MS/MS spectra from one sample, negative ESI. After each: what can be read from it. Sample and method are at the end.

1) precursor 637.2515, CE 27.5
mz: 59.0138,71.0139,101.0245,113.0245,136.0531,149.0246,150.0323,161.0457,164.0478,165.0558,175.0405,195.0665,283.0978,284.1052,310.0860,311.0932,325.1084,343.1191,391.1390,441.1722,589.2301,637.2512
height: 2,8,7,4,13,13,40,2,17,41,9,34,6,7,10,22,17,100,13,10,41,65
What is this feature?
Tentative composition C31H41O14-. Confidence 0.77.
Peaks: 71.0139 = C3H3O2-; 101.0245 = C4H5O3-; 113.0245 = C5H5O3-; 136.0531 = C8H8O2-•; 149.0246 = C8H5O3-; 150.0323 = C8H6O3-•; 164.0478 = C9H8O3-•; 165.0558 = C9H9O3-; 175.0405 = C10H7O3-; 195.0665 = C10H11O4-; 283.0978 = C17H15O4-; 310.0860 = C18H14O5-•; 311.0932 = C18H15O5-; 325.1084 = C19H17O5-; 343.1191 = C19H19O6-; 391.1390 = C20H23O8-; 441.1722 = C28H25O5-; 589.2301 = C30H37O12- (loss of CH4O2); 637.2512 = C31H41O14- precursor

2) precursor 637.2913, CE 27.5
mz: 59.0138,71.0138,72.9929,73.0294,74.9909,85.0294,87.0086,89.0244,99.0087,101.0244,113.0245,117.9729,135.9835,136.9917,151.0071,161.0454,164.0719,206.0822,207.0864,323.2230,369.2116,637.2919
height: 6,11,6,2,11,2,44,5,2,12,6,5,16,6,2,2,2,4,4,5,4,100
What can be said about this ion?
Tentative composition C38H41N2O7-. Confidence 0.51.
Peaks: 59.0138 = C2H3O2-; 71.0138 = C3H3O2-; 72.9929 = C2HO3-; 73.0294 = C3H5O2-; 85.0294 = C4H5O2-; 87.0086 = C3H3O3-; 89.0244 = C3H5O3-; 99.0087 = C4H3O3-; 101.0244 = C4H5O3-; 113.0245 = C5H5O3-; 161.0454 = C6H9O5-; 164.0719 = C9H10NO2-; 206.0822 = C11H12NO3-; 323.2230 = C19H31O4-; 637.2919 = C38H41N2O7- precursor

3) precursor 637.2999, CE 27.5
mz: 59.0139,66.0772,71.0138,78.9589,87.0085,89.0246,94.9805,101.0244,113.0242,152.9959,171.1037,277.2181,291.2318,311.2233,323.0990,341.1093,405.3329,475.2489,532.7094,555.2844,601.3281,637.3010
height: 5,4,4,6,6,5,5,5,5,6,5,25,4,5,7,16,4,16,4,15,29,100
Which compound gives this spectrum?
Losses from the precursor: C6H10O5 to 475.2489. Fragments with one fitting formula: 113.0242 C5H5O3-, 101.0244 C4H5O3-, 89.0246 C3H5O3-, 87.0085 C3H3O3-, 71.0138 C3H3O2-, 59.0139 C2H3O2-. Possible markers: 113.0242 (hexuronic acid or hexose fragment), 89.0246 (lactate).

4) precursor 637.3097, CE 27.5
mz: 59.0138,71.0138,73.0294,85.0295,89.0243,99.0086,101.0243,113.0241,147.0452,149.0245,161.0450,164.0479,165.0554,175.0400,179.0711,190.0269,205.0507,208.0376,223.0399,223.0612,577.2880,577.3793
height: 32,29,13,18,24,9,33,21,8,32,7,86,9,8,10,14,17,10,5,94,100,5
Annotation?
Losses from the precursor: C2H4O2 to 577.2880. Fragments with one fitting formula: 113.0241 C5H5O3-, 101.0243 C4H5O3-, 99.0086 C4H3O3-, 89.0243 C3H5O3-, 85.0295 C4H5O2-, 73.0294 C3H5O2-, 71.0138 C3H3O2-, 59.0138 C2H3O2-. Possible markers: 113.0241 (hexuronic acid or hexose fragment), 89.0243 (lactate). Ranked ion formulas (unconfirmed): C29H49O15- (100% of fragment height).

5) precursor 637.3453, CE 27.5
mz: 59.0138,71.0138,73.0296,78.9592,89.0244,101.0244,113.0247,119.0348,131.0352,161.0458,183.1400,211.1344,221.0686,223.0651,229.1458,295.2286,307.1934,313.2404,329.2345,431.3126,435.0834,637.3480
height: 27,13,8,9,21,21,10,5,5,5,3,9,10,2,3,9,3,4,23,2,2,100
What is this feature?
Losses from the precursor: C12H20O10 to 313.2404. Fragments with one fitting formula: 161.0458 C6H9O5-, 131.0352 C5H7O4-, 113.0247 C5H5O3-, 101.0244 C4H5O3-, 89.0244 C3H5O3-, 73.0296 C3H5O2-, 71.0138 C3H3O2-, 59.0138 C2H3O2-. Possible markers: 161.0458 (hexose fragment), 113.0247 (hexuronic acid or hexose fragment), 89.0244 (lactate). Ranked ion formulas (unconfirmed): C31H49N4O10- (89% of fragment height).

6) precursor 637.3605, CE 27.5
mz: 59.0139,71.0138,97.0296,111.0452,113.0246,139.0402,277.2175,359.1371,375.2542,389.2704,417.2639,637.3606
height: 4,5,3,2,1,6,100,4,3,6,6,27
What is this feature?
Ranked ion formulas (unconfirmed): C34H53O11- (93% of fragment height); C35H49N4O7- (100% of fragment height). Top candidate: [M-H]- of C34H54O11. If C34H53O11-: main product ions: 417.2639 C25H37O5-, 389.2704 C24H37O4-, 277.2175 C18H29O2-, 139.0402 C7H7O3-, 71.0138 C3H3O2-.

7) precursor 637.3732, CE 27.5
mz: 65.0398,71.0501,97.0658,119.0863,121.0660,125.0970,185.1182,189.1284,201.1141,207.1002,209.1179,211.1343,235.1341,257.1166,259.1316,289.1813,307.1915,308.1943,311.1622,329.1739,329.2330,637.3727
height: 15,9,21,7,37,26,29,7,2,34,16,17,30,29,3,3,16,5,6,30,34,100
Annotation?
Fragments with one fitting formula: 125.0970 C8H13O-, 121.0660 C8H9O-, 119.0863 C9H11-, 97.0658 C6H9O-, 71.0501 C4H7O-, 65.0398 C5H5-.

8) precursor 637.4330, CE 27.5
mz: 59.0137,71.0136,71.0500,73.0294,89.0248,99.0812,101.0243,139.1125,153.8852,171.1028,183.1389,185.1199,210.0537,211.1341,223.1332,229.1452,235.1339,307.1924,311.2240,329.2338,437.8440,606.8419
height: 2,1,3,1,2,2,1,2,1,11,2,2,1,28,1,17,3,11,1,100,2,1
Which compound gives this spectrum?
Tentative composition C36H61O9-. Confidence 0.80.
Peaks: 171.1028 = C9H15O3-; 211.1341 = C12H19O3-; 229.1452 = C12H21O4-; 307.1924 = C18H27O4-; 329.2338 = C18H33O5-

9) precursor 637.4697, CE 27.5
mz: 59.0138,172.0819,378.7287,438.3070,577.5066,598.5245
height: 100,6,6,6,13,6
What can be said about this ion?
Tentative composition C37H65O8-. Confidence 0.68.
Peaks: 59.0138 = C2H3O2-

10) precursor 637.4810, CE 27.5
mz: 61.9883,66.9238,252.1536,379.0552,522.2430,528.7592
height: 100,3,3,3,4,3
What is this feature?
Ranked ion formulas (unconfirmed): C36H65N2O7- (53% of fragment height).

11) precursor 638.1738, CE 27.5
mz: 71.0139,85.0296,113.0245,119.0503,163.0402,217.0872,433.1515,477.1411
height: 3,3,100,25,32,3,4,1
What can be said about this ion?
Tentative composition C28H32NO16-. Confidence 0.73.
Peaks: 113.0245 = C5H5O3-; 119.0503 = C8H7O-; 163.0402 = C9H7O3-; 433.1515 = C22H25O9-

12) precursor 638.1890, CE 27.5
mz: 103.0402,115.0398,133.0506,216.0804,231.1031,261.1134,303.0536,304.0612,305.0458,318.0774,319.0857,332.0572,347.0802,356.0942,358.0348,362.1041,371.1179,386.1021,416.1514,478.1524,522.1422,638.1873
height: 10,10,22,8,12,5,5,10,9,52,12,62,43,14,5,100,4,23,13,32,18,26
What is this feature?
Fragments with one fitting formula: 115.0398 C5H7O3-, 103.0402 C4H7O3-. Ranked ion formulas (unconfirmed): C32H32NO13- (97% of fragment height).

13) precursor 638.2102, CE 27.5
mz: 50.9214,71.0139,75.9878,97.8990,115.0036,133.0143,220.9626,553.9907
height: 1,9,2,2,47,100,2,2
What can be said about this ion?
Ranked ion formulas (unconfirmed): C29H36NO15- (75% of fragment height). Top candidate: [M-H]- of C29H37NO15. If C29H36NO15-: fragment formulas: 133.0143 C4H5O5-, 115.0036 C4H3O4-, 71.0139 C3H3O2-.

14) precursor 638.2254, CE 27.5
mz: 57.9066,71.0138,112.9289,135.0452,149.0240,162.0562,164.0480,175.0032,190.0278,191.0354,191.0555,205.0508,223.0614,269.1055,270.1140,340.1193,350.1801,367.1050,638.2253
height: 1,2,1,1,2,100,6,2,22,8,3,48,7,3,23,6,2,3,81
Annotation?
Ranked ion formulas (unconfirmed): C33H36NO12- (93% of fragment height).

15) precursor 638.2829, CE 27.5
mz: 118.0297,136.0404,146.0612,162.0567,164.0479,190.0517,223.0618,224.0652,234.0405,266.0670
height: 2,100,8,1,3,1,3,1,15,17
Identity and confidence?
Ranked ion formulas (unconfirmed): C31H44NO13- (97% of fragment height). If C31H44NO13-: main product ions: 266.0670 C12H12NO6-, 234.0405 C11H8NO5-, 146.0612 C9H8NO-, 136.0404 C7H6NO2-.

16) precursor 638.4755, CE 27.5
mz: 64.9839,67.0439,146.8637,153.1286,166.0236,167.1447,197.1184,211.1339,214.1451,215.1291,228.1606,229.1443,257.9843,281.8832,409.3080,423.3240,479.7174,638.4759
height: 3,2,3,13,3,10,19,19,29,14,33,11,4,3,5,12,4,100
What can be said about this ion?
Fragments with one fitting formula: 167.1447 C11H19O-, 153.1286 C10H17O-. Ranked ion formulas (unconfirmed): C35H64N3O7- (80% of fragment height).

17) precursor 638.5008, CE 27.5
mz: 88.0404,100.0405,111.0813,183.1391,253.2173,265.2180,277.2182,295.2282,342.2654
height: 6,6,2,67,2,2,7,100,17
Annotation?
Tentative composition C37H68NO7-. Confidence 0.52.
Peaks: 88.0404 = C3H6NO2-; 100.0405 = C4H6NO2-; 183.1391 = C11H19O2-; 277.2182 = C18H29O2-; 295.2282 = C18H31O3-; 342.2654 = C19H36NO4-

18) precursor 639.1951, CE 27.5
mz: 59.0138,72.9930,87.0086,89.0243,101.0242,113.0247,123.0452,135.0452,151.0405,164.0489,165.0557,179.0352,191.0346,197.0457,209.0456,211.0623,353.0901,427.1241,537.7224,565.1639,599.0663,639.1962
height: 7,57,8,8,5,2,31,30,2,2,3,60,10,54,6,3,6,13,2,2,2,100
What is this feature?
Fragments with one fitting formula: 123.0452 C7H7O2-, 101.0242 C4H5O3-, 89.0243 C3H5O3-, 87.0086 C3H3O3-, 72.9930 C2HO3-, 59.0138 C2H3O2-.

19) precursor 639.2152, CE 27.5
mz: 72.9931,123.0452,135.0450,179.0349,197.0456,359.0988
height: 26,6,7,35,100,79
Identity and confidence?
Ranked ion formulas (unconfirmed): C26H39O18- (100% of fragment height); C27H43O13S2- (100% of fragment height); C27H35N4O14- (100% of fragment height). If C26H39O18-: fragment formulas: 359.0988 C15H19O10-, 197.0456 C9H9O5-, 179.0349 C9H7O4-, 135.0450 C8H7O2-, 123.0452 C7H7O2-, 72.9931 C2HO3-.

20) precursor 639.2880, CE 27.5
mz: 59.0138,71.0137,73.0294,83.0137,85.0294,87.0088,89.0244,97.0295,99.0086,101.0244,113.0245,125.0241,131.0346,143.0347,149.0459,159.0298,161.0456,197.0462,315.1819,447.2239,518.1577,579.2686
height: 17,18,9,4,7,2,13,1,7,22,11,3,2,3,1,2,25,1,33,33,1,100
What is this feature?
C28H47O16-; most likely C26H44O14 as [M+CH3COO]-. No structure assigned. Confidence 0.86.
Peaks: 59.0138 = C2H3O2-; 71.0137 = C3H3O2-; 73.0294 = C3H5O2-; 85.0294 = C4H5O2-; 89.0244 = C3H5O3-; 99.0086 = C4H3O3-; 101.0244 = C4H5O3-; 113.0245 = C5H5O3-; 161.0456 = C6H9O5-; 315.1819 = C16H27O6-; 447.2239 = C21H35O10-; 579.2686 = C26H43O14- (loss of C2H4O2)

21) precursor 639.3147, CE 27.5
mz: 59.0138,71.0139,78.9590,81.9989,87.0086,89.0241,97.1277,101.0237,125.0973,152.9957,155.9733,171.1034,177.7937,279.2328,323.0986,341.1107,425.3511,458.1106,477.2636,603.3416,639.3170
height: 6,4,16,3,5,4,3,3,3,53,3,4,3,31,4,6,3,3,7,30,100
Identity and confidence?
Losses from the precursor: C6H10O5 to 477.2636. Fragments with one fitting formula: 171.1034 C9H15O3-, 125.0973 C8H13O-, 89.0241 C3H5O3-, 87.0086 C3H3O3-, 71.0139 C3H3O2-, 59.0138 C2H3O2-.

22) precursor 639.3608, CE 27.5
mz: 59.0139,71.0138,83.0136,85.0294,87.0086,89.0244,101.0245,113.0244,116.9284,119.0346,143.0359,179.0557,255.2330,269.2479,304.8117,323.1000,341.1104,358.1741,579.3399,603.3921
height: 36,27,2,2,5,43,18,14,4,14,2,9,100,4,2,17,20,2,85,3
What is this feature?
C30H55O14-; most likely C28H52O12 as [M+CH3COO]-. No structure assigned. Confidence 0.80.
Peaks: 59.0139 = C2H3O2-; 71.0138 = C3H3O2-; 87.0086 = C3H3O3-; 89.0244 = C3H5O3-; 101.0245 = C4H5O3-; 113.0244 = C5H5O3-; 119.0346 = C4H7O4-; 179.0557 = C6H11O6-; 255.2330 = C16H31O2-; 269.2479 = C17H33O2-; 323.1000 = C12H19O10-; 341.1104 = C12H21O11-; 579.3399 = C28H51O12- (loss of C2H4O2)
Possible structures for C28H52O12 [M+CH3COO]- (probability): alpha,alpha'-Trehalose 6-palmitate, CCCCCCCCCCCCCCCC(=O)OCC1OC(OC2OC(CO)C(O)C(O)C2O)C(O)C(O)C1O: 0.06; CCCCCCCCCCCCCCCC(=O)OC1C(CO)OC(OC2(CO)OC(CO)C(O)C2O)C(O)C1O: 0.05; none of these: 0.89

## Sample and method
Organism listed for the study: Coptis chinensis
Instrument: Q Exactive
Study: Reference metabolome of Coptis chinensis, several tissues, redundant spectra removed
